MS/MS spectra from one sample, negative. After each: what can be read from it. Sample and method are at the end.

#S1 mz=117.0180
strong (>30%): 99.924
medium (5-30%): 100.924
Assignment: Reads as inorganic or metal-containing ion. A better scan would help confirm this. Confidence 0.78. The spectrum may be mixed. Observed at 2459 s. Energy setting: 21.5.

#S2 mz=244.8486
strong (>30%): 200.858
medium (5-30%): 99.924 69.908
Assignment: Reads as inorganic or metal-containing ion. Confidence 0.80. Observed at 2459 s. Energy setting: 21.5.

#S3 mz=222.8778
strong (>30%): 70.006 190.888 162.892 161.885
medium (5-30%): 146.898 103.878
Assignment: Reads as inorganic or metal-containing ion. Confidence 0.80. Observed at 2460 s. Energy setting: 21.5.

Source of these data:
Species: Solanum lycopersicum
Mass spectrometer: Thermo Q Exactive Plus Orbitrap
Strain: Moneymaker
Method: C30 reversed phase, negative mode
Extract: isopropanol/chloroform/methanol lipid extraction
Treatment: hypoxia (48 h waterlogging)
Material: roots
Run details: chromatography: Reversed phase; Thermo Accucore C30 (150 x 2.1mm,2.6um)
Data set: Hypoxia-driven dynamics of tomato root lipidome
